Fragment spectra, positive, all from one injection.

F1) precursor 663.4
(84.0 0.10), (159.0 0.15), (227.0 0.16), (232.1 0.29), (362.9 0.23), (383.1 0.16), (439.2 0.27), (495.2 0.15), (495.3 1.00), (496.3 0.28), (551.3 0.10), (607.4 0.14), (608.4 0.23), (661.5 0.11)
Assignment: Best ion formula, uncertain: C42H64O4P+. (p = 0.83). Observed at 11.9 min.
Possible structures for C42H63O4P [M+H]+ (probability): Tris(2,4-di-tert-butylphenyl)phosphate, CC(C)(C)c1ccc(OP(=O)(Oc2ccc(C(C)(C)C)cc2C(C)(C)C)Oc2ccc(C(C)(C)C)cc2C(C)(C)C)c(C(C)(C)C)c1: 32% | CC(C)(C)c1cc(OP(=O)(Oc2ccc(C(C)(C)C)cc2C(C)(C)C)Oc2ccc(C(C)(C)C)cc2C(C)(C)C)cc(C(C)(C)C)c1: 4% | tris(2,5-ditert-butylphenyl) phosphate, CC(C)(C)c1ccc(C(C)(C)C)c(OP(=O)(Oc2cc(C(C)(C)C)ccc2C(C)(C)C)Oc2cc(C(C)(C)C)ccc2C(C)(C)C)c1: 3% | not listed: 61%

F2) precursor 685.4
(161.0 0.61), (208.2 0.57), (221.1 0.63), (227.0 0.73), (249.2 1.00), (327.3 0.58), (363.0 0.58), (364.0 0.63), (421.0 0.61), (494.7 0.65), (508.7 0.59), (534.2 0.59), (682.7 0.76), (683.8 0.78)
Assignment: Best ion formula, uncertain: C42H63NaO4P+. This ion alone may not settle the call. Observed at 12.4 min.

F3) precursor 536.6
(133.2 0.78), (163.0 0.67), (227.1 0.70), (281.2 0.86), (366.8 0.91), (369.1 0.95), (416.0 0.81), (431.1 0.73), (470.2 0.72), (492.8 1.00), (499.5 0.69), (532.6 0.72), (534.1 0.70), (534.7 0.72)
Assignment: Best ion formula, uncertain: C36H74NO+. This scan alone may not settle the call. Observed at 12.1 min.

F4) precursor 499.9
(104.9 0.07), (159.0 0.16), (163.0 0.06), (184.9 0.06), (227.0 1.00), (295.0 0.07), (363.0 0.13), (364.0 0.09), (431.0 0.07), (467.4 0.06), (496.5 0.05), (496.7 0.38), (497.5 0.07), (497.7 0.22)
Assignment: Likely inorganic or metal-containing ion. This scan alone may not settle the call. (p = 0.67). Observed at 11.8 min.

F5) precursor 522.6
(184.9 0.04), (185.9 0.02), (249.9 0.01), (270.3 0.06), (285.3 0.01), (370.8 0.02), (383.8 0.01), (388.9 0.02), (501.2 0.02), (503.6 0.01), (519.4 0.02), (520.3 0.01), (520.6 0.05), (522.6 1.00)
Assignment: Best ion formula, uncertain: C36H76N+. This scan alone may not settle the call. Observed at 10.4 min.

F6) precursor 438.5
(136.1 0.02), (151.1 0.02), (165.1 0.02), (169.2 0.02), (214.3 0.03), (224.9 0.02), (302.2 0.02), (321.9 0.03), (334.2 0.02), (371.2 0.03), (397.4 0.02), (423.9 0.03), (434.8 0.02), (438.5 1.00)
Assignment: Best ion formula, uncertain: C30H64N+. This scan alone may not settle the call. Observed at 10.6 min.

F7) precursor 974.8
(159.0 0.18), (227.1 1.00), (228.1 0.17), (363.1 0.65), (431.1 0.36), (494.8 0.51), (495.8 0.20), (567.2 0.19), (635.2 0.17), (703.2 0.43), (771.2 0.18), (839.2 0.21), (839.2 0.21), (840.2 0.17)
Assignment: Probably not a sample metabolite as such: salt cluster ion, C14H14O28Na15+. This scan alone may not settle the call. (p = 0.69). Observed at 12.1 min.

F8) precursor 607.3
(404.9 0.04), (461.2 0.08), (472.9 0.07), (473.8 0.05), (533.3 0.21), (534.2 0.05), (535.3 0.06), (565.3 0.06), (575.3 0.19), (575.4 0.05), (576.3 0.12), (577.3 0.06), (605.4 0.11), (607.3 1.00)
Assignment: Likely exiguolide, COC(=O)C=C1CC2CC(=O)OC(C=CC=CC=C(C)CC(=O)OC)C(C)C=CC(C)CC3CCCC(CC(C1)O2)O3 (C34H48O8, [M+Na]+). Observed at 11.0 min.

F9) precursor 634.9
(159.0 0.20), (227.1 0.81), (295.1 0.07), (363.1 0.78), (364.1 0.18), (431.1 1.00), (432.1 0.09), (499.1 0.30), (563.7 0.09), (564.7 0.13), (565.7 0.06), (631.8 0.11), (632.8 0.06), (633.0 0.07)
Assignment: Likely inorganic or metal-containing ion. This scan alone may not settle the call. (p = 0.63). Observed at 12.5 min.

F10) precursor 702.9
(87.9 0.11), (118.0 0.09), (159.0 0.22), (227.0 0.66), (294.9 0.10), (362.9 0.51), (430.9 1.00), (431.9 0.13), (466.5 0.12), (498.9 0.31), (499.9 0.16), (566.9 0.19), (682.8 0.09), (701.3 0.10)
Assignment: Probably not a sample metabolite as such: salt cluster ion, C10H6O16F6Na9+. This scan alone may not settle the call. (p = 0.64). Observed at 10.8 min.

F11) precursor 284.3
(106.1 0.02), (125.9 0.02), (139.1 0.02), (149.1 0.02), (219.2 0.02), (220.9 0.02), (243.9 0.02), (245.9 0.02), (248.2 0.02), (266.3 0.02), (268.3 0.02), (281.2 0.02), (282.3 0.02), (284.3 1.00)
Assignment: Best ion formula, uncertain: C18H38NO+. This scan alone may not settle the call. Observed at 10.5 min.

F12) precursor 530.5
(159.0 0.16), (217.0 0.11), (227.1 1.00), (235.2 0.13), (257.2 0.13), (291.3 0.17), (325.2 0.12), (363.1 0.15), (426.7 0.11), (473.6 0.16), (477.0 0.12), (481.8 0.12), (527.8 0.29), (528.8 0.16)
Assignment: Best ion formula, uncertain: C34H69NNaO+. This ion alone may not settle the call. Observed at 11.6 min.

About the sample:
Sample origin: Cyanobacteria
Acquired on: maXis
Preparation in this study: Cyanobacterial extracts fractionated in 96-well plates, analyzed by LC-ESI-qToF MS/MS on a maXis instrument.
Sample metadata: method: LC-ESI-qToF MS/MS, maXis
Study: Cyanobacteria
